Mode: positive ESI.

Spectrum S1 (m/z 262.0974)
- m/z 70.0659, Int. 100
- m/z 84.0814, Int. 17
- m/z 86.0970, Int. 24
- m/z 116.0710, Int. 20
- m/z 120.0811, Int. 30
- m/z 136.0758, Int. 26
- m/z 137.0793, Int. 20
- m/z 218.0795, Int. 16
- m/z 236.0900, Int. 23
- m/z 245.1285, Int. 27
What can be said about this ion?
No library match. Formula: undetermined. Low-mass fragments fit 136.0758 C8H10NO+, 120.0811 C8H10N+, 116.0710 C5H10NO2+, 86.0970 C5H12N+, 84.0814 C5H10N+. Observed at 8.1 min.

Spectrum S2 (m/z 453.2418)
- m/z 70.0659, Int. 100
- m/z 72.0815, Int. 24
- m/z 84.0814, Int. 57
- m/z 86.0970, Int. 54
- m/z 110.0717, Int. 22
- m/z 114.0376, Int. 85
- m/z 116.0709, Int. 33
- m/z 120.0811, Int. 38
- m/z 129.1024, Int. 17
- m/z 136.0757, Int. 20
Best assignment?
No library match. Formula: undetermined. Low-mass fragments fit 136.0757 C8H10NO+, 129.1024 C6H13N2O+, 120.0811 C8H10N+, 116.0709 C5H10NO2+, 110.0717 C5H8N3+, 86.0970 C5H12N+, 84.0814 C5H10N+, 72.0815 C4H10N+. Observed at 8.1 min.

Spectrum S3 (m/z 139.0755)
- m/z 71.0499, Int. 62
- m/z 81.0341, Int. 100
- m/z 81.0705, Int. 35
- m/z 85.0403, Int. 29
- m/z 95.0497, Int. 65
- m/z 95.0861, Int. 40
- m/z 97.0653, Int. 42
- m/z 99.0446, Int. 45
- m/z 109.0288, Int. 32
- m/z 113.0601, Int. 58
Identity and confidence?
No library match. Formula: undetermined. Mass differences fit C2H2O to 97.0653, CO2 to 95.0861. Low-mass fragments fit 113.0601 C6H9O2+, 109.0288 C6H5O2+, 99.0446 C5H7O2+, 97.0653 C6H9O+, 95.0861 C7H11+, 95.0497 C6H7O+, 85.0403 C3H5N2O+, 81.0705 C6H9+, 81.0341 C5H5O+, 71.0499 C4H7O+. Observed at 8.1 min.

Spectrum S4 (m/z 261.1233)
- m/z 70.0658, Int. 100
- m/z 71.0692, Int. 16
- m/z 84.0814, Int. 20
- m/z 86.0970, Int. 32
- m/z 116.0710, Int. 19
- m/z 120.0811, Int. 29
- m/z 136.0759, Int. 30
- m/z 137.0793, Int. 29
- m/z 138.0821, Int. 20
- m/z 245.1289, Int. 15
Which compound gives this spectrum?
Likely cyclo(tyrosyl-prolyl), O=C1NC(Cc2ccc(O)cc2)C(=O)N2CCCC12 or a close isomer (C14H16N2O3, [M+H]+). Observed at 8.1 min.
Annotated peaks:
  136.0759 C8H10NO+
  120.0811 C8H10N+
  116.0710 C5H10NO2+
  86.0970 C5H12N+
  84.0814 C5H10N+
  70.0658 C4H8N+
Structure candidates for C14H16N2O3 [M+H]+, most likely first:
  cyclo(tyrosyl-prolyl), O=C1NC(Cc2ccc(O)cc2)C(=O)N2CCCC12 78%
  cyclo(Phe-4-Hyp), O=C1C(Cc2ccccc2)N=C(O)C2CC(O)CN12 4%
  3S-hydroxylcyclo(S-Pro-S-Phe), O=C1NC(Cc2ccccc2)C(=O)N2C(O)CCC12 3%
  O=C1NC2CCCN(C2=O)C1Cc1ccc(O)cc1 3%
  other 12%

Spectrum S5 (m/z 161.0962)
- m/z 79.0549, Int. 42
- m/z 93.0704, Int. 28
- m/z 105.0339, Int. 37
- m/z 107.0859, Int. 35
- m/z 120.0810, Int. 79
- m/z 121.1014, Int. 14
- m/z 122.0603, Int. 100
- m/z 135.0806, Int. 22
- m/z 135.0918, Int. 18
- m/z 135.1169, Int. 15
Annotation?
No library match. Formula: undetermined. Mass differences fit C4H8 to 105.0339. Low-mass fragments fit 135.0806 C9H11O+, 121.1014 C9H13+, 120.0810 C8H10N+, 107.0859 C8H11+, 93.0704 C7H9+, 79.0549 C6H7+. Observed at 8.1 min.

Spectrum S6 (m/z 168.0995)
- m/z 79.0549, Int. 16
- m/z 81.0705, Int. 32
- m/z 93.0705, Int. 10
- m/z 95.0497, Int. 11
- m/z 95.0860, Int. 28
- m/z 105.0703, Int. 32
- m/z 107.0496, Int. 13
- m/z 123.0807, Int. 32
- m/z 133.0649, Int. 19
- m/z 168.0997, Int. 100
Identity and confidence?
Ion formula C7H15NNaO2+; adduct and structure open. Another ion of the same compound would help confirm this. Observed at 8.1 min.

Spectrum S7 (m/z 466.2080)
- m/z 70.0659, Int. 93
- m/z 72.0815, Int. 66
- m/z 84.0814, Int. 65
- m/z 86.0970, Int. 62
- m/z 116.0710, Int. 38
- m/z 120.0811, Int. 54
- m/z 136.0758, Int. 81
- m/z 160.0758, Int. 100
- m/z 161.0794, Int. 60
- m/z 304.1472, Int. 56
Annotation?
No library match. Formula: undetermined. Low-mass fragments fit 136.0758 C8H10NO+, 120.0811 C8H10N+, 116.0710 C5H10NO2+, 86.0970 C5H12N+, 84.0814 C5H10N+. Observed at 8.1 min.

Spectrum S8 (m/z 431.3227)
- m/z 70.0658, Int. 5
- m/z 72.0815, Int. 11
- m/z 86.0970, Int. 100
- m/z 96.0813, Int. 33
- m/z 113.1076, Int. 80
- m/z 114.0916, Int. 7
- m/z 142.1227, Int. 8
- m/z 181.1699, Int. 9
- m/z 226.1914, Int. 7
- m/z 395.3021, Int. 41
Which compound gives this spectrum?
Tentative composition C21H43N4O5+. Observed at 8.1 min.
Annotated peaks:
  395.3021 C21H39N4O3+
  226.1914 C12H24N3O+
  181.1699 C11H21N2+
  142.1227 C8H16NO+
  114.0916 C6H12NO+
  113.1076 C6H13N2+
  96.0813 C6H10N+
  86.0970 C5H12N+
  72.0815 C4H10N+
  70.0658 C4H8N+

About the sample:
Species: Streptomyces cattleya
Instrument: Q Exactive
Medium: R5A
Genotype: wild type
Extract: PBS
Study: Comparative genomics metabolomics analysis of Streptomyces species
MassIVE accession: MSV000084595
